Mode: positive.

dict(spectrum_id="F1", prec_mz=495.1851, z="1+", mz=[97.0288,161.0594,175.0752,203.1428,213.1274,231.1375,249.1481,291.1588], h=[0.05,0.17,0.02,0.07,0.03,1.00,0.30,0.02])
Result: Best ion formula, uncertain: C24H31O11+. This scan alone may not settle the call. Confidence 0.86. Elutes at 6.1 min.
Annotated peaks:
249.1481 C15H21O3+
231.1375 C15H19O2+
203.1428 C14H19O+
161.0594 C10H9O2+
97.0288 C5H5O2+

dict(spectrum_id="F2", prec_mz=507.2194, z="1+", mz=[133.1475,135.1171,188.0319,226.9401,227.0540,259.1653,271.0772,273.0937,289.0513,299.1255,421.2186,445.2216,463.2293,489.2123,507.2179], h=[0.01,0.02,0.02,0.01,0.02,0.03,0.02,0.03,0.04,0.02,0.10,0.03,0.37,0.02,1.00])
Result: Ion C24H36NaO10+, likely [M+Na]+ of C24H36O10; structure open. Confidence 0.80. Elutes at 6.1 min.
Annotated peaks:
507.2179 C24H36NaO10+ precursor
463.2293 C23H36NaO8+ loss of CO2
421.2186 C21H34NaO7+ loss of C3H2O3
299.1255 C16H20NaO4+
289.0513 C9H14NaO9+
273.0937 C10H18NaO7+
271.0772 C10H16NaO7+
259.1653 C15H24NaO2+
227.0540 C10H11O6+
135.1171 C10H15+

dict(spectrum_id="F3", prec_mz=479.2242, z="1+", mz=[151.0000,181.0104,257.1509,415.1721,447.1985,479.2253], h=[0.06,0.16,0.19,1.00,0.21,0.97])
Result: Neutral losses: CH4O to 447.1985. Formula candidates: C23H36NaO9+ (92% of fragment height). Elutes at 6.1 min.

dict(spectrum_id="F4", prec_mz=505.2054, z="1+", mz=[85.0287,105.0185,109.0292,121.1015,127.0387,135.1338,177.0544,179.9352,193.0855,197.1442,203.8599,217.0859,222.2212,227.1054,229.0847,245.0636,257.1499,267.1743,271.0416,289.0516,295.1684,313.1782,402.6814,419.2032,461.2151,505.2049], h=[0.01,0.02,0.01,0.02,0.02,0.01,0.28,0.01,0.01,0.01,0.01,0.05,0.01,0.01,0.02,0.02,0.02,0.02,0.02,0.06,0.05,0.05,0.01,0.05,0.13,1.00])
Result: Ion C24H34NaO10+, likely [M+Na]+ of C24H34O10; structure open. Class: Prenol lipids. This scan alone may not settle the call. Confidence 0.85. Elutes at 6.1 min.
Annotated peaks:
505.2049 C24H34NaO10+ precursor
461.2151 C23H34NaO8+ loss of CO2
419.2032 C21H32NaO7+ loss of C3H2O3
295.1684 C20H23O2+
289.0516 C9H14NaO9+
271.0416 C9H12NaO8+
267.1743 C19H23O+
257.1499 C15H22NaO2+
245.0636 C8H14NaO7+
229.0847 C14H13O3+
227.1054 C15H15O2+
217.0859 C13H13O3+
193.0855 C11H13O3+
177.0544 C10H9O3+
127.0387 C6H7O3+
121.1015 C9H13+
109.0292 C6H5O2+
105.0185 C3H5O4+
85.0287 C4H5O2+

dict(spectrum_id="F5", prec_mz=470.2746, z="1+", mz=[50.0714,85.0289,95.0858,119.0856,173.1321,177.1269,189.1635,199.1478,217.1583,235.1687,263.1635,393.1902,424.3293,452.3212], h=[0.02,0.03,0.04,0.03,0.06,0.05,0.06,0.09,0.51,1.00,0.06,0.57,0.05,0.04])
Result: Ion C24H40NO8+, likely [M+NH4]+ of C24H36O8; structure open. Class: Prenol lipids. Confidence 0.70. Elutes at 6.2 min.
Annotated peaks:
393.1902 C21H29O7+ loss of C3H11NO
263.1635 C16H23O3+
235.1687 C15H23O2+
217.1583 C15H21O+
199.1478 C15H19+
189.1635 C14H21+
177.1269 C12H17O+
173.1321 C13H17+

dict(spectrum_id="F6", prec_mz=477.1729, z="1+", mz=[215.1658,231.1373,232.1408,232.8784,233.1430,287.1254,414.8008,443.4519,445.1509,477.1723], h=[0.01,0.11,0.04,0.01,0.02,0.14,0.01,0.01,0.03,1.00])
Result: Best ion formula, uncertain: C22H30NaO10+. Confidence 0.74. Elutes at 6.2 min.
Annotated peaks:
477.1723 C22H30NaO10+ precursor
287.1254 C15H20NaO4+ loss of C7H10O6
231.1373 C15H19O2+

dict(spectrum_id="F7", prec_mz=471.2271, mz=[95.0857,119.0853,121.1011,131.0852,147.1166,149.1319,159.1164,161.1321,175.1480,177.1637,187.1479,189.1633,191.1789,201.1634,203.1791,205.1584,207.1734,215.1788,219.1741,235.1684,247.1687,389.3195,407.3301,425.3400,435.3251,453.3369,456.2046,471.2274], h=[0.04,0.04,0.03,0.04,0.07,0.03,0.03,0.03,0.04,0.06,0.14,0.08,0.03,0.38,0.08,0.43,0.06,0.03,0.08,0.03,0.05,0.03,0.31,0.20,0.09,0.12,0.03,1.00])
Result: Small ions: 161.1321 C12H17+, 159.1164 C12H15+, 149.1319 C11H17+, 147.1166 C11H15+, 131.0852 C10H11+, 121.1011 C9H13+, 119.0853 C9H11+, 95.0857 C7H11+. Elutes at 6.2 min.

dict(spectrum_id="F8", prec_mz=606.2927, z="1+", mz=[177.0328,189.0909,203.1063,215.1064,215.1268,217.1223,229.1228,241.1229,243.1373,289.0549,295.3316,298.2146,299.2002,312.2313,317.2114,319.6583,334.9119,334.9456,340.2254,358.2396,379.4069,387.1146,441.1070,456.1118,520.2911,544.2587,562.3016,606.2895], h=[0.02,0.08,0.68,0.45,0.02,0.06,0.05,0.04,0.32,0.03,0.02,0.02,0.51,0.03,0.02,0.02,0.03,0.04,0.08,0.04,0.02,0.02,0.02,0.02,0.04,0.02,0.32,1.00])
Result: Best ion formula, uncertain: C31H44NO11+. This ion alone may not settle the call. Confidence 0.76. Elutes at 6.2 min.
Annotated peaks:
606.2895 C31H44NO11+ precursor
562.3016 C30H44NO9+ loss of CO2
520.2911 C28H42NO8+ loss of C3H2O3
340.2254 C22H30NO2+
299.2002 C20H27O2+
289.0549 C11H13O9+
243.1373 C16H19O2+
241.1229 C16H17O2+
229.1228 C15H17O2+
217.1223 C14H17O2+
215.1064 C14H15O2+
203.1063 C13H15O2+
189.0909 C12H13O2+

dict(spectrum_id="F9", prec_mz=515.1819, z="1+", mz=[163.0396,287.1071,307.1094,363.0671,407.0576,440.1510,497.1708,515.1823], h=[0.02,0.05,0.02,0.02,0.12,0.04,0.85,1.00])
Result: Neutral losses: H2O to 497.1708. Formula candidates: C24H32N2NaO7S+ (57% of fragment height); C19H36N2O10PS+ (56% of fragment height). Top candidate: [M+Na]+ of C24H32N2O7S. Elutes at 6.3 min.

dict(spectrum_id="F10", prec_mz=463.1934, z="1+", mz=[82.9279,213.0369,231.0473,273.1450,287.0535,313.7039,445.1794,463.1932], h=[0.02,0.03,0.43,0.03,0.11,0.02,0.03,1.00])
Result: Best ion formula, uncertain: C22H32NaO9+. Confidence 0.85. Elutes at 6.3 min.
Annotated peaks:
463.1932 C22H32NaO9+ precursor
287.0535 C13H12NaO6+ loss of C9H20O3
273.1450 C15H22NaO3+ loss of C7H10O6
231.0473 C7H12NaO7+
213.0369 C7H10NaO6+

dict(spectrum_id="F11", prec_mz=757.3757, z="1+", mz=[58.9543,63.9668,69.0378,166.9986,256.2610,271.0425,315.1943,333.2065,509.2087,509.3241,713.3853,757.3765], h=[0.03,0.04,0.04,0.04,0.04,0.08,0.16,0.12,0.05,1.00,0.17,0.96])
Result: Best ion formula, uncertain: C39H58NaO13+. Confidence 0.73. Elutes at 6.3 min.
Annotated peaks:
757.3765 C39H58NaO13+ precursor
713.3853 C38H58NaO11+ loss of CO2
333.2065 C20H29O4+
315.1943 C20H27O3+
271.0425 C9H12NaO8+

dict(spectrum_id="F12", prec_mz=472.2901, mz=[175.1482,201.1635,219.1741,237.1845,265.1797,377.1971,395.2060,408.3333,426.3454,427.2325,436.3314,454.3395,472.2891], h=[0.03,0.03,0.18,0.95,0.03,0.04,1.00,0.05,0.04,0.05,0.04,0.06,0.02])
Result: Best ion formula, uncertain: C24H42NO8+. Confidence 0.58. Elutes at 6.4 min.
Annotated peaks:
472.2891 C24H42NO8+ precursor
427.2325 C22H35O8+ loss of C2H7N
395.2060 C21H31O7+ loss of C3H11NO
237.1845 C15H25O2+
219.1741 C15H23O+

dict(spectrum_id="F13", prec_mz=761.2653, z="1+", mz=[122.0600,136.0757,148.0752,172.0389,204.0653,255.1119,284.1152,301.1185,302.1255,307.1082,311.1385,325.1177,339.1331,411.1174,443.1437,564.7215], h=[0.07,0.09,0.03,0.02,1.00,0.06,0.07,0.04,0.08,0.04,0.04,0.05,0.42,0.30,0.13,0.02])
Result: Small ions: 136.0757 C8H10NO+, 122.0600 C7H8NO+. Elutes at 6.4 min.

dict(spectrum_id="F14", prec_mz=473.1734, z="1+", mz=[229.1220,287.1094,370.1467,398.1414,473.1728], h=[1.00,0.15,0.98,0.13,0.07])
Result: Best ion formula, uncertain: C24H29N2O6S+. Confidence 0.74. Elutes at 6.5 min.
Annotated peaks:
473.1728 C24H29N2O6S+ precursor
398.1414 C22H24NO4S+ loss of C2H5NO2
370.1467 C21H24NO3S+ loss of C3H5NO3
287.1094 C17H19O2S+ loss of C7H10N2O4
229.1220 C15H17O2+

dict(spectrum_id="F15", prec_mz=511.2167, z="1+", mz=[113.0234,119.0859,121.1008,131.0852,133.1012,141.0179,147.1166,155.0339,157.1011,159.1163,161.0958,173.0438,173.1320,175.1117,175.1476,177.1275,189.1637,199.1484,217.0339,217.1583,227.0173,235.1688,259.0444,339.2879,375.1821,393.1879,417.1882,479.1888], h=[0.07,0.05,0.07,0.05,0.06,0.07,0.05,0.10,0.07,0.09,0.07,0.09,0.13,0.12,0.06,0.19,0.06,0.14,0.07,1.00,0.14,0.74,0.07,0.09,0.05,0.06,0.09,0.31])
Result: Best ion formula, uncertain: C25H35O11+. Confidence 0.59. Elutes at 6.5 min.
Annotated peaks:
479.1888 C24H31O10+ loss of CH4O
417.1882 C23H29O7+ loss of C2H6O4
259.0444 C10H11O8+
235.1688 C15H23O2+
227.0173 C9H7O7+
217.1583 C15H21O+
217.0339 C8H9O7+
199.1484 C15H19+
189.1637 C14H21+
177.1275 C12H17O+
175.1476 C13H19+
175.1117 C12H15O+
173.1320 C13H17+
173.0438 C7H9O5+
161.0958 C11H13O+
159.1163 C12H15+
157.1011 C12H13+
155.0339 C7H7O4+
147.1166 C11H15+
141.0179 C6H5O4+
133.1012 C10H13+
131.0852 C10H11+
121.1008 C9H13+
119.0859 C9H11+
113.0234 C5H5O3+

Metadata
Species: Thymus praecox
Mass spectrometer: Orbitrap Fusion
Setting: botanical garden, adult live plants
Material: stem
Data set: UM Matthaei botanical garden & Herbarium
Tags: Plant peptides
Accession: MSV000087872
